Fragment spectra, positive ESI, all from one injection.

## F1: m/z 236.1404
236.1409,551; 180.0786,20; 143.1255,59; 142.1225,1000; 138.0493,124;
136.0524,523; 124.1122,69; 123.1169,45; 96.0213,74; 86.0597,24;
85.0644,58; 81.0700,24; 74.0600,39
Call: Low-mass fragments fit 124.1122 C8H14N+. Tentative formulas, best first: C12H18N3O2+ 0.09. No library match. It comes off at 6.4 min.

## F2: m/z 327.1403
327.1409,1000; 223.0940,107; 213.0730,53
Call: C14H24NaO7+; most likely C14H24O7 as [M+Na]+. No structure assigned. Estimated probability 0.97. It comes off at 6.9 min.
Candidates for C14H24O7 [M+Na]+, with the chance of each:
- CCOC(=O)CC(C)OC(=O)CC(C)OC(=O)CC(C)O, p=35%
- not listed, p=65%
Annotated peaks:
- 327.1409: C14H24NaO7+ precursor
- 223.0940: C10H16NaO4+ (C4H8O3 lost)
- 213.0730: C8H14NaO5+ (C6H10O2 lost)

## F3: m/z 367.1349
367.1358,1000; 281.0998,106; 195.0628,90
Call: The ion is C16H24NaO8+. Estimated probability 0.97. It comes off at 7.9 min.
Annotated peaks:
- 367.1358: C16H24NaO8+ precursor
- 195.0628: C8H12NaO4+ (C8H12O4 lost)

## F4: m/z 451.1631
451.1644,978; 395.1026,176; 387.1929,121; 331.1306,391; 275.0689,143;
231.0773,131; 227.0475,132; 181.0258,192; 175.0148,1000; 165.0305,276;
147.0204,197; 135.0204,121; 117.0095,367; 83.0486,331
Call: Ion formula probably C19H33O8P2+. Estimated probability 0.61. It comes off at 8.6 min.
Annotated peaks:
- 451.1644: C19H33O8P2+ precursor
- 395.1026: C15H25O8P2+ (C4H8 lost)
- 231.0773: C10H16O4P+
- 181.0258: C5H10O5P+
- 175.0148: C6H8O4P+
- 165.0305: C5H10O4P+
- 147.0204: C5H8O3P+
- 135.0204: C4H8O3P+
- 83.0486: C5H7O+

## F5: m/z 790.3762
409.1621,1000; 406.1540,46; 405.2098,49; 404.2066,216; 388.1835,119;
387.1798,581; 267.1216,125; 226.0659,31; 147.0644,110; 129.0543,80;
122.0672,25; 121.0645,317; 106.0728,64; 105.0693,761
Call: Ion formula probably C44H56NO12+. This ion alone may not settle the call. Estimated probability 0.69. It comes off at 9.0 min.
Annotated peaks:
- 409.1621: C24H25O6+
- 404.2066: C22H30NO6+
- 387.1798: C22H27O6+
- 267.1216: C14H19O5+
- 147.0644: C6H11O4+
- 129.0543: C6H9O3+
- 121.0645: C8H9O+
- 105.0693: C8H9+

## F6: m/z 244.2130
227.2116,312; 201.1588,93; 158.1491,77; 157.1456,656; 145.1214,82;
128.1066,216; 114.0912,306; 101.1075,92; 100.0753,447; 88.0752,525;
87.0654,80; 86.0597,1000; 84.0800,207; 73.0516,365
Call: Low-mass fragments fit 101.1075 C5H13N2+. Tentative formulas, best first: C11H26N5O+ 0.13. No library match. It comes off at 9.2 min.

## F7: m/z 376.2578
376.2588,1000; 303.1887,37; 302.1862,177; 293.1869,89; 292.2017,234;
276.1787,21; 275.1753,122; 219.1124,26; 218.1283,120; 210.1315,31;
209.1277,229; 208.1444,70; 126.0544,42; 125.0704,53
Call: Likely CC(C)(C)C(=O)Nc1cc(NC(=O)C(C)(C)C)cc(NC(=O)C(C)(C)C)c1 (C21H33N3O3, [M+H]+). Estimated probability 0.71. It comes off at 9.5 min.
Candidates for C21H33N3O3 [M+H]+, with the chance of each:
- CC(C)(C)C(=O)Nc1cc(NC(=O)C(C)(C)C)cc(NC(=O)C(C)(C)C)c1, p=71%
- not listed, p=29%
Annotated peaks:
- 376.2588: C21H34N3O3+ precursor
- 302.1862: C17H24N3O2+ (C4H10O lost)
- 292.2017: C16H26N3O2+ (C5H8O lost)
- 275.1753: C16H23N2O2+ (C5H11NO lost)
- 219.1124: C12H15N2O2+ (C9H19NO lost)
- 218.1283: C12H16N3O+ (C9H18O2 lost)
- 209.1277: C11H17N2O2+ (C10H17NO lost)
- 208.1444: C11H18N3O+ (C10H16O2 lost)
- 126.0544: C6H8NO2+
- 125.0704: C6H9N2O+

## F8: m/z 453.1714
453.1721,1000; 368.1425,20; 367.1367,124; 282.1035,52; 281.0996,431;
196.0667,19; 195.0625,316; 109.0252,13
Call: [M+Na]+ of C20H30O10; best candidate, uncertain: CC1CC(=O)OC(C)CC(=O)OC(C)CC(=O)OC(C)CC(=O)OC(C)CC(=O)O1. Class: Carboxylic acids and derivatives. Estimated probability 0.51. It comes off at 9.8 min.
Candidates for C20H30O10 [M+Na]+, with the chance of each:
- CC1CC(=O)OC(C)CC(=O)OC(C)CC(=O)OC(C)CC(=O)OC(C)CC(=O)O1, p=51%
- CCC1OC(=O)C(CC)OC(=O)C(CC)OC(=O)C(CC)OC(=O)C(CC)OC1=O, p=4%
- not listed, p=45%
Annotated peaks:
- 453.1721: C20H30NaO10+ precursor
- 195.0625: C8H12NaO4+

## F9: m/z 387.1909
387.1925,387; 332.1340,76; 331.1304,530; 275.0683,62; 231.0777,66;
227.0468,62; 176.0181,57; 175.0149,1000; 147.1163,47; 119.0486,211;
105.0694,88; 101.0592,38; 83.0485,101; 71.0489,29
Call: Ion formula probably C19H32O6P+. Estimated probability 0.66. It comes off at 9.8 min.
Candidates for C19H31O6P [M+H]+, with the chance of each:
- CC(C)(C)c1ccc(OP2(=O)OCC(CO)(CO)CO2)c(C(C)(C)C)c1 (in silico), p=18%
- not listed, p=82%
Annotated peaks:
- 387.1925: C19H32O6P+ precursor
- 331.1304: C15H24O6P+ (C4H8 lost)
- 275.0683: C11H16O6P+ (C8H16 lost)
- 231.0777: C10H16O4P+ (C9H16O2 lost)
- 227.0468: C10H12O4P+ (C9H20O2 lost)
- 175.0149: C6H8O4P+
- 147.1163: C11H15+
- 119.0486: C8H7O+
- 105.0694: C8H9+
- 83.0485: C5H7O+

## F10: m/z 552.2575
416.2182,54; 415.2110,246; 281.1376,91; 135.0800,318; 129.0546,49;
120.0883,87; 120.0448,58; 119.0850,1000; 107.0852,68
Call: Low-mass fragments fit 119.0850 C9H11+, 107.0852 C8H11+. No formula scored well. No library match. It comes off at 10.1 min.

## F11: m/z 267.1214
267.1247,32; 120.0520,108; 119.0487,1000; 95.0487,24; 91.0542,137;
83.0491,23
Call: C14H19O5+; most likely C14H18O5 as [M+H]+. No structure assigned. Estimated probability 0.82. It comes off at 10.2 min.
Annotated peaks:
- 267.1247: C14H19O5+ precursor
- 119.0487: C8H7O+ (C6H12O4 lost)
- 91.0542: C7H7+ (C7H12O5 lost)

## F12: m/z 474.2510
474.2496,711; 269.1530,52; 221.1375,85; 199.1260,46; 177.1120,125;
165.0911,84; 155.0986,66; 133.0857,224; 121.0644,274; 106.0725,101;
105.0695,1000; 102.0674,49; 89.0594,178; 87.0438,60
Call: Low-mass fragments fit 105.0695 C8H9+, 89.0594 C4H9O2+, 87.0438 C4H7O2+. Possible markers: 89.0594 (polyethylene glycol unit). No formula scored well. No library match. It comes off at 10.3 min.

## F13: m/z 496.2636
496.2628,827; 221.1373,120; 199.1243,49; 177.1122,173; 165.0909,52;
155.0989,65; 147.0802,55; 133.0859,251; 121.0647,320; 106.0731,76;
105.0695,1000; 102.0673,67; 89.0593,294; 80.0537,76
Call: Low-mass fragments fit 105.0695 C8H9+, 89.0593 C4H9O2+. Possible markers: 89.0593 (polyethylene glycol unit). Tentative formulas, best first: C22H43NO9P+ 0.12. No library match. It comes off at 10.4 min.

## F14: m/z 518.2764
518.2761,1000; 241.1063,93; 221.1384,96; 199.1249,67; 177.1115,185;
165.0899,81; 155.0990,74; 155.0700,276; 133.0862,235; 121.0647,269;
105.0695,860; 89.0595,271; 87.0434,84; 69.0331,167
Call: Low-mass fragments fit 105.0695 C8H9+, 89.0595 C4H9O2+, 87.0434 C4H7O2+. Possible markers: 89.0595 (polyethylene glycol unit). No formula scored well. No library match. It comes off at 10.4 min.

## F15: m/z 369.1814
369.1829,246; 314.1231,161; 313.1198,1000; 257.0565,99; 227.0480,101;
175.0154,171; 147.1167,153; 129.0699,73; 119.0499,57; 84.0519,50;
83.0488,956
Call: Ion formula probably C19H30O5P+. Estimated probability 0.67. It comes off at 11.0 min.
Candidates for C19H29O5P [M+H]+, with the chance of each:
- CC(C)(C)c1ccc(OP2(=O)OCC3(COC3)CO2)c(C(C)(C)C)c1 (in silico), p=14%
- not listed, p=86%
Annotated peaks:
- 369.1829: C19H30O5P+ precursor
- 313.1198: C15H22O5P+ (C4H8 lost)
- 257.0565: C11H14O5P+ (C8H16 lost)
- 227.0480: C10H12O4P+ (C9H18O lost)
- 175.0154: C6H8O4P+ (C13H22O lost)
- 147.1167: C11H15+
- 129.0699: C10H9+
- 119.0499: C8H7O+
- 83.0488: C5H7O+

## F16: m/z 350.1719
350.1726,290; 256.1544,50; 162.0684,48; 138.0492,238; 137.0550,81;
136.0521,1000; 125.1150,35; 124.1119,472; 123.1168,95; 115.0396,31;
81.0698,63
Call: Low-mass fragments fit 124.1119 C8H14N+, 123.1168 C9H15+, 81.0698 C6H9+. No formula scored well. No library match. It comes off at 11.3 min.

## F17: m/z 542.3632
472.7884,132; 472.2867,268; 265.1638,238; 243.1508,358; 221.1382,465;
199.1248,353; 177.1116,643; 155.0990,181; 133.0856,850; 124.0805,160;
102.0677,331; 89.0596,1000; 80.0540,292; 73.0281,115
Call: Ion formula probably C29H52NO8+. The call may need more than this one scan. Estimated probability 0.54. It comes off at 11.4 min.
Annotated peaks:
- 472.2867: C24H42NO8+ (C5H10 lost)
- 265.1638: C12H25O6+
- 73.0281: C3H5O2+

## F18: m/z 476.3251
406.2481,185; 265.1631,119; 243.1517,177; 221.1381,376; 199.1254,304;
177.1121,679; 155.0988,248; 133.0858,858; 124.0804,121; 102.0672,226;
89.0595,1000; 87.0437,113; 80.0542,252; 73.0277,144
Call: Low-mass fragments fit 89.0595 C4H9O2+, 87.0437 C4H7O2+, 73.0277 C3H5O2+. Possible markers: 89.0595 (polyethylene glycol unit). No formula scored well. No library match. It comes off at 11.4 min.

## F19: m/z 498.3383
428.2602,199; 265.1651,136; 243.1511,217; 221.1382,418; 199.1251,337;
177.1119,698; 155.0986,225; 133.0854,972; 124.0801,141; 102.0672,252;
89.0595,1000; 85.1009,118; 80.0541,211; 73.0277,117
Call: Low-mass fragments fit 89.0595 C4H9O2+, 85.1009 C6H13+, 73.0277 C3H5O2+. Possible markers: 89.0595 (polyethylene glycol unit). No formula scored well. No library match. It comes off at 11.4 min.

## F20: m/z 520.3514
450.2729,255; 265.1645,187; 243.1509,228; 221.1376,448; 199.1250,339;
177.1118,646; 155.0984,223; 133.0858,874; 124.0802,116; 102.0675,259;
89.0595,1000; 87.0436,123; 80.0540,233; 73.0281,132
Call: Low-mass fragments fit 89.0595 C4H9O2+, 87.0436 C4H7O2+, 73.0281 C3H5O2+. Possible markers: 89.0595 (polyethylene glycol unit). No formula scored well. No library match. It comes off at 11.4 min.

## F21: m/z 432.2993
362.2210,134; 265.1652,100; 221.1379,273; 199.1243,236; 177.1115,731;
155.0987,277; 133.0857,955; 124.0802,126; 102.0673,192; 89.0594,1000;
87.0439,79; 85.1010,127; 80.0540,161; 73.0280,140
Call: Low-mass fragments fit 89.0594 C4H9O2+, 87.0439 C4H7O2+, 85.1010 C6H13+, 73.0280 C3H5O2+. Possible markers: 89.0594 (polyethylene glycol unit). No formula scored well. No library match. It comes off at 11.4 min.

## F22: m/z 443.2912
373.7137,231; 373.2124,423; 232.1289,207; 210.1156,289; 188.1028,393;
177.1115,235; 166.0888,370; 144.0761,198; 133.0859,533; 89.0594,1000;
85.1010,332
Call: Low-mass fragments fit 89.0594 C4H9O2+, 85.1010 C6H13+. Possible markers: 89.0594 (polyethylene glycol unit). No formula scored well. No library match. It comes off at 11.5 min.

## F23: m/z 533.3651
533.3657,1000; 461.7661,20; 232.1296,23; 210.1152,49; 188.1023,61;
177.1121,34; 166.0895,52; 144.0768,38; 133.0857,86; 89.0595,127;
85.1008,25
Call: [M+Na]+ of C26H54O9; a weak lead is CCCCCCCCCCOCCOCCOCCOCCOCCOCCOCCOCCO or something close to it. Estimated probability 0.63. It comes off at 11.5 min.
Candidates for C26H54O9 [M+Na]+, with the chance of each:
- CCCCCCCCCCOCCOCCOCCOCCOCCOCCOCCOCCO, p=63%
- not listed, p=37%
Annotated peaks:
- 533.3657: C26H54NaO9+ precursor
- 177.1121: C8H17O4+
- 133.0857: C6H13O3+
- 89.0595: C4H9O2+
- 85.1008: C6H13+

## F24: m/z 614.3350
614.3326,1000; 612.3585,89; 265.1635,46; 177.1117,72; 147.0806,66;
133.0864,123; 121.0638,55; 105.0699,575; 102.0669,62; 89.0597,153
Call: Low-mass fragments fit 105.0699 C8H9+, 89.0597 C4H9O2+. Possible markers: 89.0597 (polyethylene glycol unit). Tentative formulas, best first: C27H52NO14+ 0.17. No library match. It comes off at 12.1 min.

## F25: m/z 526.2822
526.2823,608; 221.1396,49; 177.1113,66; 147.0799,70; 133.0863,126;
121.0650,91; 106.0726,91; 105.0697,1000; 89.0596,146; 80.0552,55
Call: Low-mass fragments fit 105.0697 C8H9+, 89.0596 C4H9O2+. No formula scored well. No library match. It comes off at 12.1 min.

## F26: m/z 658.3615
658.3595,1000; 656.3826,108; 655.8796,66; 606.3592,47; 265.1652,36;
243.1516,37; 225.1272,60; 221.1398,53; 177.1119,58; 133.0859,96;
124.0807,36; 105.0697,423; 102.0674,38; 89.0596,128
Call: Low-mass fragments fit 105.0697 C8H9+, 89.0596 C4H9O2+. Possible markers: 89.0596 (polyethylene glycol unit). No formula scored well. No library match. It comes off at 12.1 min.

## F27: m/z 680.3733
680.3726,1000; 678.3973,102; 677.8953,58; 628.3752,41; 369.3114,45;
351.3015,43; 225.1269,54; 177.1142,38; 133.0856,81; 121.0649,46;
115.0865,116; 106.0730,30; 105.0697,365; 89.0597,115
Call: Low-mass fragments fit 115.0865 C5H11N2O+, 105.0697 C8H9+, 89.0597 C4H9O2+. Possible markers: 89.0597 (polyethylene glycol unit). No formula scored well. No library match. It comes off at 12.1 min.

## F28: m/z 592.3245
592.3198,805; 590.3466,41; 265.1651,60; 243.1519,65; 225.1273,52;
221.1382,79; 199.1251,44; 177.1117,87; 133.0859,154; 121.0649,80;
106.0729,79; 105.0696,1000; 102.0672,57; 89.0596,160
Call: Low-mass fragments fit 105.0696 C8H9+, 89.0596 C4H9O2+. Possible markers: 89.0596 (polyethylene glycol unit). Tentative formulas, best first: C28H51NO10P+ 0.25. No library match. It comes off at 12.2 min.

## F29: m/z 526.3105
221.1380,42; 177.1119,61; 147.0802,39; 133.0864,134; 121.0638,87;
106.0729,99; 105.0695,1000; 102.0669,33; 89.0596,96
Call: Low-mass fragments fit 105.0695 C8H9+, 89.0596 C4H9O2+. No formula scored well. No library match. It comes off at 12.2 min.

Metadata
Organism or sample type: Burkholderia cenocepacia
Mass spectrometer: impact II
This injection: extract: ethyl acetate; strain: J2315; method: positive mode, impact II; genotype: wild type; medium: M9 minimal medium
Data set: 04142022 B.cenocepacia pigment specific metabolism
